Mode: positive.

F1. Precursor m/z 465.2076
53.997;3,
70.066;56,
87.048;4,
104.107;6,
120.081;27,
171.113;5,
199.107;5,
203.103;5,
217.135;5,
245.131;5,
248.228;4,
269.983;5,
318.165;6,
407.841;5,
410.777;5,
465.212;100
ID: Fragments with one fitting formula: 120.081 C8H10N+, 104.107 C5H14NO+, 70.066 C4H8N+. Observed at 2.3 min.

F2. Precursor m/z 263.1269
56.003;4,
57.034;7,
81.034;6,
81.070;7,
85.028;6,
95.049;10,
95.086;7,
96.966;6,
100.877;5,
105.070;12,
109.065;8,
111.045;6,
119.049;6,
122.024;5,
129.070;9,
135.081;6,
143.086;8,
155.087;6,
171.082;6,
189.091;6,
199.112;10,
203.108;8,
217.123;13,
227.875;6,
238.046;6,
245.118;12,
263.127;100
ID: Mass differences fit H2O to 245.118, CH2O2 to 217.123. Peaks explained: 245.118 C15H17O3+, 217.123 C14H17O2+. Ion formula probably C15H19O4+. Observed at 2.7 min.

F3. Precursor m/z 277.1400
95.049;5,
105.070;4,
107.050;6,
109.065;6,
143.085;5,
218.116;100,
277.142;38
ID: Fragments with one fitting formula: 109.065 C7H9O+, 107.050 C7H7O+, 95.049 C6H7O+. Observed at 3.3 min.

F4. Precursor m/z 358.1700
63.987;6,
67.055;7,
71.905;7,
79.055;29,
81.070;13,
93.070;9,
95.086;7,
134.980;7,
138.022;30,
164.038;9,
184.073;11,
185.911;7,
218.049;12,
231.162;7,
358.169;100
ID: Fragments with one fitting formula: 95.086 C7H11+, 93.070 C7H9+, 81.070 C6H9+, 79.055 C6H7+, 67.055 C5H7+. Tentative formulas, best first: C17H28NO5S+, score 0.09. Observed at 3.6 min.

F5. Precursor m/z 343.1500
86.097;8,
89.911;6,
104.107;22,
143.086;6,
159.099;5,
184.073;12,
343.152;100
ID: Fragments with one fitting formula: 143.086 C11H11+, 104.107 C5H14NO+, 86.097 C5H12N+. Tentative formulas, best first: C15H23N2O7+, score 0.30. Observed at 3.7 min.

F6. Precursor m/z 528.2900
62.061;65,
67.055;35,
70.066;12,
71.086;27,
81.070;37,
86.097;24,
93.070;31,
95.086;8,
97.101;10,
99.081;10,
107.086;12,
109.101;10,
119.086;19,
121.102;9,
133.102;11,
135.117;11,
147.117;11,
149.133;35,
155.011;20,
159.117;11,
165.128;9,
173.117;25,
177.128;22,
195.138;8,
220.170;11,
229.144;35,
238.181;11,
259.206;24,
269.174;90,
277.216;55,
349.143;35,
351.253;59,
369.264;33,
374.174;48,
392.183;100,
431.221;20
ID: Fragments with one fitting formula: 149.133 C11H17+, 119.086 C9H11+, 93.070 C7H9+, 86.097 C5H12N+, 81.070 C6H9+, 71.086 C5H11+, 67.055 C5H7+, 62.061 C2H8NO+. Observed at 3.7 min.

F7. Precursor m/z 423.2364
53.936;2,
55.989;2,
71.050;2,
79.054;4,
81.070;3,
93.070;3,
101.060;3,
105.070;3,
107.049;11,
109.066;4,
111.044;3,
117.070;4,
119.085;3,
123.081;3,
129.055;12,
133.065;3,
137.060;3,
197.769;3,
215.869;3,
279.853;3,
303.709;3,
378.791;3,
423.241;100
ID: Fragments with one fitting formula: 129.055 C6H9O3+, 119.085 C9H11+, 117.070 C9H9+, 109.066 C7H9O+, 107.049 C7H7O+, 105.070 C8H9+, 93.070 C7H9+, 79.054 C6H7+. Tentative formulas, best first: C23H35O7+, score 0.17. Observed at 3.7 min.

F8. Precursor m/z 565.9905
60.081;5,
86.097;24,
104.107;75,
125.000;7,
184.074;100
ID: Fragments with one fitting formula: 104.107 C5H14NO+, 86.097 C5H12N+. Observed at 3.9 min.

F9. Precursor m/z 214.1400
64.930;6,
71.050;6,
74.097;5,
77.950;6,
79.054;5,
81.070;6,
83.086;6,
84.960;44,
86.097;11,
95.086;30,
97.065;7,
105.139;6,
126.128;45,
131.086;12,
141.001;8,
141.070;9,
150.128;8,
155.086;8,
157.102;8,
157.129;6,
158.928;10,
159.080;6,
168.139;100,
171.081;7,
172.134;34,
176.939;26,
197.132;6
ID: Fragments with one fitting formula: 86.097 C5H12N+. Observed at 3.9 min.

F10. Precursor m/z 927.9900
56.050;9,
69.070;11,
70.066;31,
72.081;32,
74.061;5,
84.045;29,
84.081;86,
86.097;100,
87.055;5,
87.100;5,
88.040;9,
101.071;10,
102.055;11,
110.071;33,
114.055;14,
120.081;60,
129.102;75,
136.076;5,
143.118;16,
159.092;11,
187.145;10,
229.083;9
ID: Fragments with one fitting formula: 129.102 C6H13N2O+, 120.081 C8H10N+, 110.071 C5H8N3+, 86.097 C5H12N+, 84.081 C5H10N+, 84.045 C4H6NO+, 72.081 C4H10N+, 70.066 C4H8N+. Observed at 4.2 min.

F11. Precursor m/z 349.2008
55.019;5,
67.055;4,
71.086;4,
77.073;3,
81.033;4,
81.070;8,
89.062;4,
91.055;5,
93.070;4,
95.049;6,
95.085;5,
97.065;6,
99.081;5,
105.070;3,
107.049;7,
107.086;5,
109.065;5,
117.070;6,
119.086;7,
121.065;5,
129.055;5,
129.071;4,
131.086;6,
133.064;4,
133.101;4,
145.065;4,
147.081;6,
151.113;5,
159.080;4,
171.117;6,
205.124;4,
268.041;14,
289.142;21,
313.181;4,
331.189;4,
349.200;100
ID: Mass differences fit 2 H2O to 313.181. Fragment formulas: 119.086 C9H11+, 107.049 C7H7O+, 81.070 C6H9+. C20H29O5+; most likely C20H28O5 as [M+H]+. No structure assigned. Observed at 4.3 min.

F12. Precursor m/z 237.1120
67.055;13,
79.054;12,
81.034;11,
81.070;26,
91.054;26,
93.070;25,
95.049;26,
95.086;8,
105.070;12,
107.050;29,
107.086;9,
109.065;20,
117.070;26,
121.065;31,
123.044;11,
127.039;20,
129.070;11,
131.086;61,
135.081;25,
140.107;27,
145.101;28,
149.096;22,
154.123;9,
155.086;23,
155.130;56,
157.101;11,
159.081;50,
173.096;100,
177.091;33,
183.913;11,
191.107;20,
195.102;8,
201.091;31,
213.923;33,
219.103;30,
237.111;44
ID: Mass differences fit 2 H2O to 201.091, C2H4O2 to 177.091, CH2O2 + H2O to 173.096, C6H10O4 to 91.054. C13H17O4+; most likely C13H16O4 as [M+H]+. No structure assigned. Observed at 4.4 min.

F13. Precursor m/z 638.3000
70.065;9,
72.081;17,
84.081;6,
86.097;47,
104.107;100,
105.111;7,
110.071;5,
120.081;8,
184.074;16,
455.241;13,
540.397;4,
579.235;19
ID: Fragments with one fitting formula: 120.081 C8H10N+, 110.071 C5H8N3+, 104.107 C5H14NO+, 86.097 C5H12N+, 84.081 C5H10N+, 72.081 C4H10N+, 70.065 C4H8N+. Observed at 4.5 min.

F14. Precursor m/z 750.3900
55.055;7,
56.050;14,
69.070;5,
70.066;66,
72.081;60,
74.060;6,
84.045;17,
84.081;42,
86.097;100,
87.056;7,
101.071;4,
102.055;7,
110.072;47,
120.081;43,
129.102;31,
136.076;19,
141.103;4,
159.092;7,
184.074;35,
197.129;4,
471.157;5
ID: Fragments with one fitting formula: 136.076 C8H10NO+, 129.102 C6H13N2O+, 120.081 C8H10N+, 110.072 C5H8N3+, 86.097 C5H12N+, 84.081 C5H10N+, 72.081 C4H10N+, 70.066 C4H8N+. Tentative formulas, best first: C48H52N3O5+, score 0.09. Observed at 4.6 min.

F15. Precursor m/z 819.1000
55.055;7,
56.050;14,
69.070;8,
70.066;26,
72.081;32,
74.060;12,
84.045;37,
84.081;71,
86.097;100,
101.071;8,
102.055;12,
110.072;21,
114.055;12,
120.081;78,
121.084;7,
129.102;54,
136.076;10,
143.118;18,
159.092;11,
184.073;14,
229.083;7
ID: Fragments with one fitting formula: 129.102 C6H13N2O+, 120.081 C8H10N+, 110.072 C5H8N3+, 86.097 C5H12N+, 84.081 C5H10N+, 84.045 C4H6NO+, 72.081 C4H10N+, 70.066 C4H8N+. Observed at 4.8 min.

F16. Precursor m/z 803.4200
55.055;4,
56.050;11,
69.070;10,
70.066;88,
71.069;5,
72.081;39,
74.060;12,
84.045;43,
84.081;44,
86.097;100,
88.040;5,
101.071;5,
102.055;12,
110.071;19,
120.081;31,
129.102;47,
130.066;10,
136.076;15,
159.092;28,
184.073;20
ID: Fragments with one fitting formula: 159.092 C10H11N2+, 129.102 C6H13N2O+, 120.081 C8H10N+, 86.097 C5H12N+, 84.081 C5H10N+, 84.045 C4H6NO+, 72.081 C4H10N+, 70.066 C4H8N+. Observed at 4.9 min.

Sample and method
Sample origin: Mus musculus
Mass spectrometer: Q Exactive
Preparation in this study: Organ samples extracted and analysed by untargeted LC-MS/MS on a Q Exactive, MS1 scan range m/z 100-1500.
Material: heart
Sex: female
Dataset: ABX 3D Mouse Plates 22-28
Keywords: 3DMouse
